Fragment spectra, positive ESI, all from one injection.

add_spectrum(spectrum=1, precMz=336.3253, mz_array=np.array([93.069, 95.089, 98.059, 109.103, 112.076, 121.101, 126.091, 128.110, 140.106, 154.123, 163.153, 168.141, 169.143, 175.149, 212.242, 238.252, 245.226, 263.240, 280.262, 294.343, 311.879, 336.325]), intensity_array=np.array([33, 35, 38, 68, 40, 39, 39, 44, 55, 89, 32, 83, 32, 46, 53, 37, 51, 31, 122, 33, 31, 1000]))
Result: Tentative composition C22H42NO+. Retention 794 s.

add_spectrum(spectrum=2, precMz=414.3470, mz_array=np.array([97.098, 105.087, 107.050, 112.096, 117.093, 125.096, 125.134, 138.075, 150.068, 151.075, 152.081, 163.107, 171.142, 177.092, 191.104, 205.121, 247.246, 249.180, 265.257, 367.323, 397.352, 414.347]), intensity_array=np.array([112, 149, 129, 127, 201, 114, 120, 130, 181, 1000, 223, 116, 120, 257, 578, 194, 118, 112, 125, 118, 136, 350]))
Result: Tentative formulas, best first: C26H44N3O+, score 0.18. Fragments with one fitting formula: 163.107 C6H15N2O3+, 125.134 C9H17+, 107.050 C7H7O+. Retention 852 s.

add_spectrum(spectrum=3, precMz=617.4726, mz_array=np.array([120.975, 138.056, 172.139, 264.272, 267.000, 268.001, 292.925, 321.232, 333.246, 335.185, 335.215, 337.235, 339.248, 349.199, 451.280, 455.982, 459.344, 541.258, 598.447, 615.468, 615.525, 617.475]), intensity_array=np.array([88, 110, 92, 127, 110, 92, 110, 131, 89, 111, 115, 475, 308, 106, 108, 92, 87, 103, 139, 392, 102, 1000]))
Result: Tentative composition C36H66NaO6+. This scan alone may not settle the call. Retention 798 s.

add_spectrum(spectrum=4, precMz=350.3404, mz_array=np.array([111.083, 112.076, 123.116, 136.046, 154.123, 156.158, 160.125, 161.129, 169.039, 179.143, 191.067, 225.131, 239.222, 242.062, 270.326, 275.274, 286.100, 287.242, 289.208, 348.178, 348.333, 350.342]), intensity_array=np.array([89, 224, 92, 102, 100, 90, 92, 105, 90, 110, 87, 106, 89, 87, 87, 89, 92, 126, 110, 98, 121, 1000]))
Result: Tentative composition C23H44NO+. This scan alone may not settle the call. Retention 818 s.

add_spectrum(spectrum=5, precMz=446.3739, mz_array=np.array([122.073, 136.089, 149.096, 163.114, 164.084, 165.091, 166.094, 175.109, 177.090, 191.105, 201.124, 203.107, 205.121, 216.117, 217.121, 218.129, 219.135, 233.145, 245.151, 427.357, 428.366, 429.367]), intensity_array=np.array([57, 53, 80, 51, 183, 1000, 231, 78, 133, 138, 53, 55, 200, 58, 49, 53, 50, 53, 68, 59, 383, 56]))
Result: Tentative formulas, best first: C27H48N3O2+, score 0.63; C25H53NO3P+, score 0.13. If right, neutral C27H47N3O2, [M+H]+. Assuming C27H48N3O2+: fragment formulas: 428.366 C27H46N3O+, 218.129 C12H16N3O+, 217.121 C14H17O2+, 203.107 C13H15O2+, 177.090 C11H13O2+, 165.091 C10H13O2+, 149.096 C10H13O+. Precursor loses H2O to 428.366. Retention 787 s.

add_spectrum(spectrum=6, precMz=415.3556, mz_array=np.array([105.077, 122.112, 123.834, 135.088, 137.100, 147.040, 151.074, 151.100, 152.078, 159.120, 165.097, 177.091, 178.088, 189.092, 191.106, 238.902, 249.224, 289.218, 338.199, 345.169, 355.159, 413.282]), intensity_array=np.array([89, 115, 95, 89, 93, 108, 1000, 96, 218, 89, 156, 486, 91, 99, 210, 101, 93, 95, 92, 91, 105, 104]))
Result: Tentative composition C28H47O2+. Much of the strong signal is not assigned to this ion. Retention 840 s.

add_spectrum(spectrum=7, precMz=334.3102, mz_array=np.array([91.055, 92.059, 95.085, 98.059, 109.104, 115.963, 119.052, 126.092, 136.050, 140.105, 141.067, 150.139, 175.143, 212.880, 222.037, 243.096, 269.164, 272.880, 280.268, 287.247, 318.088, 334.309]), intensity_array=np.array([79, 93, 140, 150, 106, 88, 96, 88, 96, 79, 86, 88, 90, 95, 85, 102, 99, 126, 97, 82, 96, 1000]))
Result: Tentative composition C22H40NO+. This scan alone may not settle the call. Retention 804 s.

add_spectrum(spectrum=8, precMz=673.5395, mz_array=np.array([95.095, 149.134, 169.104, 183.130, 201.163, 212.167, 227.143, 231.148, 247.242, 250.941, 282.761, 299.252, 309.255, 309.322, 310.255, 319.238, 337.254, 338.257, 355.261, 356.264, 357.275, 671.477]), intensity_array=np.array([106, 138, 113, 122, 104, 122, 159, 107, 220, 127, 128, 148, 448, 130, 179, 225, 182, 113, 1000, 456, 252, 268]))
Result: [M+H]+ of C42H72O6; probably CCCCCCCCC=CCCCCCCCC(=O)OC1CCC2(C)C(C1)CC(O)C1C2CC(O)C2(C)C(C(C)CCC(=O)O)CCC12 or a near isomer. Much of the strong signal is not assigned to this ion. Retention 835 s.

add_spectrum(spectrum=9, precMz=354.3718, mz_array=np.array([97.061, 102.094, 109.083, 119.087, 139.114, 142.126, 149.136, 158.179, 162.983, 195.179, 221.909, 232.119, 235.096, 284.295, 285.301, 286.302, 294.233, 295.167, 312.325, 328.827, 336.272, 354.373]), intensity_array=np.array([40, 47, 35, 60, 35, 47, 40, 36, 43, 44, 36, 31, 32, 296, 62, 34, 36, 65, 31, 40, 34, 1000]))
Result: Tentative composition C23H48NO+. Retention 830 s.

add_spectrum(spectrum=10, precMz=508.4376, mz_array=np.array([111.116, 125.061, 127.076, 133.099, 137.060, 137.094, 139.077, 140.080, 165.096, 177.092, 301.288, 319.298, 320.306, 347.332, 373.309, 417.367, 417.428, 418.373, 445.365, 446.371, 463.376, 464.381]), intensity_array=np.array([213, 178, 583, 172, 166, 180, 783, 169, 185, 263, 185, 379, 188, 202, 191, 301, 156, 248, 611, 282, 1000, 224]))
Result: Tentative formulas, best first: C31H58NO4+, score 0.33. Fragments with one fitting formula: 125.061 C7H9O2+, 111.116 C8H15+. Retention 819 s.

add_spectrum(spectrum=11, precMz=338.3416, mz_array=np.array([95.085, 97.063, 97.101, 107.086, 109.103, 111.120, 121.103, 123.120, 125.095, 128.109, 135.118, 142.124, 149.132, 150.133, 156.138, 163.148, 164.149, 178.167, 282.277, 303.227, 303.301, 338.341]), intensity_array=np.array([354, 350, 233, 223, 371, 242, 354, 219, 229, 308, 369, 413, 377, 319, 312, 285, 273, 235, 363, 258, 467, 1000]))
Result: Tentative composition C22H44NO+. Much of the strong signal is not assigned to this ion. Retention 809 s.

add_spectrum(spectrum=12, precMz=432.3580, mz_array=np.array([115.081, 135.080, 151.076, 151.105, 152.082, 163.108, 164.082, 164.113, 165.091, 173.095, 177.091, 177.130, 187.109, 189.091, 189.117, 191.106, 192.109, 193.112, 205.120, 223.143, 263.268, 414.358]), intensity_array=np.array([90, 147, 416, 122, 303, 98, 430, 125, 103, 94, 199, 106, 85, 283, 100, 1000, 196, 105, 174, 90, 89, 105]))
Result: Tentative formulas, best first: C26H46N3O2+, score 0.22. Retention 814 s.

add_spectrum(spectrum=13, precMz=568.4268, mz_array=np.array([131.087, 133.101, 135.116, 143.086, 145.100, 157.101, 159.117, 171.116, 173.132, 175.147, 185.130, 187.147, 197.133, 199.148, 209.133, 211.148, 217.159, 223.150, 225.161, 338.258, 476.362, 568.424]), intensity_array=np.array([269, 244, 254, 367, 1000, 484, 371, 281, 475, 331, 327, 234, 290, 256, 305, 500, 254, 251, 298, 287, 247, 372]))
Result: Fragments with one fitting formula: 159.117 C12H15+, 157.101 C12H13+, 143.086 C11H11+, 133.101 C10H13+, 131.087 C10H11+. Retention 806 s.

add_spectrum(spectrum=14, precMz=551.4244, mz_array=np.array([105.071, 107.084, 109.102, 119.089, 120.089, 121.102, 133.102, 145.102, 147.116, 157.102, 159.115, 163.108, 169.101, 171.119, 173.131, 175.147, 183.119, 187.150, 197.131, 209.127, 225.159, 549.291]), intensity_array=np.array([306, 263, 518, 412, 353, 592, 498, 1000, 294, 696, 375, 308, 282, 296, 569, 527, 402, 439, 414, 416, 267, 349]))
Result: Tentative composition C40H55O+. Confidence 0.88. Retention 809 s.
Peak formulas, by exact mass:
- 105.071 C8H9+
- 107.084 C8H11+
- 109.102 C8H13+
- 121.102 C9H13+
- 133.102 C10H13+
- 145.102 C11H13+
- 147.116 C11H15+
- 157.102 C12H13+
- 159.115 C12H15+
- 169.101 C13H13+
- 173.131 C13H17+
- 175.147 C13H19+
- 197.131 C15H17+

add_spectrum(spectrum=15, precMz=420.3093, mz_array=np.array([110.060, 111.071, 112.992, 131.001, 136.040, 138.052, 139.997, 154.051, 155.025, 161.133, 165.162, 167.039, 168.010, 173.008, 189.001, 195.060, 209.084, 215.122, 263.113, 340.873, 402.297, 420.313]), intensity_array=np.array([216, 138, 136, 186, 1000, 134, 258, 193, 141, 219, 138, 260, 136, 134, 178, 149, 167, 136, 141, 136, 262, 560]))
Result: Tentative composition C25H42NO4+. Retention 786 s.

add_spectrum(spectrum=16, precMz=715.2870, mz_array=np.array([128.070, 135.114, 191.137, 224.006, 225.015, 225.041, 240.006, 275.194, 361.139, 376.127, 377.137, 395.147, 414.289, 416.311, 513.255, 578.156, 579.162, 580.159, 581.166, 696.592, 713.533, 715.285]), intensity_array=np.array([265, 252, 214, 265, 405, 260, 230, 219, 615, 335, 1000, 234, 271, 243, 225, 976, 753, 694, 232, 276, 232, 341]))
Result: Tentative composition C42H44NaO9+. This scan alone may not settle the call. Confidence 0.72. Retention 800 s.
Candidates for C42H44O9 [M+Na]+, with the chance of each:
- CC(C)=CCCC(C)=CCOc1c2c(cc3occc13)OC1(C=C2)OC(CCC(C)=CCOc2c3ccoc3cc3oc(=O)ccc23)C(C)(C)O1 0.26
- C=C(C)C(CCC(C)=CCc1c2ccoc2cc2oc(=O)ccc12)OC(C)(C)C(O)CCC(C)=CCOc1c2ccoc2cc2oc(=O)ccc12 0.06
- other 0.68
Peak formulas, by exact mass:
- 225.015 C11H6NaO4+
- 225.041 C10H9O6+
- 361.139 C21H22NaO4+
- 715.285 C42H44NaO9+ precursor

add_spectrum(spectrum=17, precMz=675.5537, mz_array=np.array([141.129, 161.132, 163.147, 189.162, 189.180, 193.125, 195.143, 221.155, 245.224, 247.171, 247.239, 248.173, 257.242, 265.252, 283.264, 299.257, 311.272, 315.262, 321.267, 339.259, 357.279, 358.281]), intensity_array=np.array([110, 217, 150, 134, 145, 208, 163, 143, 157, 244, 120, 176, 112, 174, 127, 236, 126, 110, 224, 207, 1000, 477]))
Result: C42H75O6+; most likely C42H74O6 as [M+H]+. No structure assigned. This scan alone may not settle the call. Confidence 0.83. Retention 853 s.
Candidates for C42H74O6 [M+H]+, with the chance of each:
- CCCCCCC(O)CCCCCCCCCCC(=O)OC1CCC2(C)C(CCC3C2CC(O)C2(C)C(C(C)CCC(=O)O)CCC32)C1 (in silico) 0.07
- CCCCCCC(O)CCCCCCCCCCC(=O)OC1CCC2(C)C(C1)CC(O)C1C2CCC2(C)C(C(C)CCC(=O)O)CCC12 (in silico) 0.05
- other 0.88
Peak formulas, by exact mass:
- 161.132 C12H17+
- 163.147 C12H19+
- 221.155 C14H21O2+
- 247.171 C16H23O2+
- 265.252 C18H33O+
- 283.264 C18H35O2+
- 299.257 C18H35O3+
- 311.272 C23H35+
- 321.267 C17H37O5+
- 357.279 C24H37O2+

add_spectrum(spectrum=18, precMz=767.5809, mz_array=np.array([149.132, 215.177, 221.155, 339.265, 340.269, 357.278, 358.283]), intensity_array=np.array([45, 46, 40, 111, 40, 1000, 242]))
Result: [M+H]+ of C48H78O7; a weak lead is CC(CCC(=O)OC1CCC2(C)C(CCC3C2CC(O)C2(C)C(C(C)CCC(=O)O)CCC32)C1)C1CCC2C3CCC4CC(O)CCC4(C)C3CC(O)C12C or something close to it. Confidence 0.52. Retention 796 s.
Candidates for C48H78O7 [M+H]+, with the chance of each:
- CC(CCC(=O)OC1CCC2(C)C(C1)CC(O)C1C2CCC2(C)C(C(C)CCC(=O)O)CCC12)C1CCC2C3C(O)CC4CC(O)CCC4(C)C3CCC12C 0.12
- CC(CCC(=O)OC1CCC2(C)C(CCC3C2CC(O)C2(C)C(C(C)CCC(=O)O)CCC32)C1)C1CCC2C3CCC4CC(O)CCC4(C)C3CC(O)C12C 0.08
- CC(CCC(=O)O)C1CCC2C3C(O)CC4CC(OC(=O)CCC(C)C5CCC6C7CCC8CC(O)CCC8(C)C7CC(O)C56C)CCC4(C)C3CCC12C 0.03
- CC(CCC(=O)OC1CCC2(C)C(C1)CC(O)C1C2CCC2(C)C(C(C)CCC(=O)O)CCC12)C1CCC2C3CC(O)C4CC(O)CCC4(C)C3CCC12C 0.03
- CC(CCC(=O)OC1CC2CC(O)CCC2(C)C2CCC3(C)C(C(C)CCC(=O)O)CCC3C12)C1CCC2C3C(O)CC4CC(O)CCC4(C)C3CCC12C 0.03
- other 0.71
Peak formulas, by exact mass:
- 149.132 C11H17+
- 221.155 C14H21O2+
- 339.265 C24H35O+
- 357.278 C24H37O2+

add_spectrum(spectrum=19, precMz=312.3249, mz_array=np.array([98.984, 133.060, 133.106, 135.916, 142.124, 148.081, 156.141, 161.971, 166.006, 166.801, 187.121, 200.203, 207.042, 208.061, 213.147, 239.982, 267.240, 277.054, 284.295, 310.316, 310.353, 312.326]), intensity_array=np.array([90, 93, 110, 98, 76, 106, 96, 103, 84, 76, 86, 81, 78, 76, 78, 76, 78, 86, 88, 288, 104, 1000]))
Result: Precursor loses C2H4 to 284.295. Fragments with one fitting formula: 142.124 C8H16NO+. Retention 790 s.

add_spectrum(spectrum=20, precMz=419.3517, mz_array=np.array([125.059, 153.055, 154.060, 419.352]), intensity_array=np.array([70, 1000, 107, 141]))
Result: C27H47O3+; most likely C27H46O3 as [M+H]+. No structure assigned. This scan alone may not settle the call. Confidence 0.71. Retention 854 s.
Peak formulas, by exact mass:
- 125.059 C7H9O2+
- 153.055 C8H9O3+
- 419.352 C27H47O3+ precursor

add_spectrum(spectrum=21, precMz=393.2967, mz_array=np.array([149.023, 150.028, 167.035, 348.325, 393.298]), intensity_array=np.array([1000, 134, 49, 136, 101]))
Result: C22H42NaO4+; most likely C22H42O4 as [M+Na]+. No structure assigned. Retention 806 s.

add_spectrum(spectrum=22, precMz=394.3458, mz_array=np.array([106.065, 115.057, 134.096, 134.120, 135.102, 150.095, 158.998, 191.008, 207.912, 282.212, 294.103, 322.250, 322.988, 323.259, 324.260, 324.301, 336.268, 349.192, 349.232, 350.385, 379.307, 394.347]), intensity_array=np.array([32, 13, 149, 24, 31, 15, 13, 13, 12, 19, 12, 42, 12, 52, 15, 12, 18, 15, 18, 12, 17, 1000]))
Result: [M+H]+ of C28H43N; best candidate, uncertain: DODPA, CC(C)(C)CC(C)(C)c1ccc(Nc2ccc(C(C)(C)CC(C)(C)C)cc2)cc1. Class: Benzene and substituted derivatives. Confidence 0.53. Retention 846 s.
Candidates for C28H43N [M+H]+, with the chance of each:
- DODPA, CC(C)(C)CC(C)(C)c1ccc(Nc2ccc(C(C)(C)CC(C)(C)C)cc2)cc1 0.53
- CCC(C)CC(C)(C)c1ccc(Nc2ccc(C(C)(C)CC(C)(C)C)cc2)cc1 0.06
- other 0.41
Peak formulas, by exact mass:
- 106.065 C7H8N+
- 134.096 C9H12N+
- 322.250 C23H32N+ (C5H12 lost)
- 336.268 C24H34N+ (C4H10 lost)
- 394.347 C28H44N+ precursor

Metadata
Organism or sample type: Homo sapiens
MS platform: maXis
Study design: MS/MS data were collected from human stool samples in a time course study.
Method: maXis instrument, MS/MS
Material: stool
Dataset: Human Stool Study from Human Stool
Accession: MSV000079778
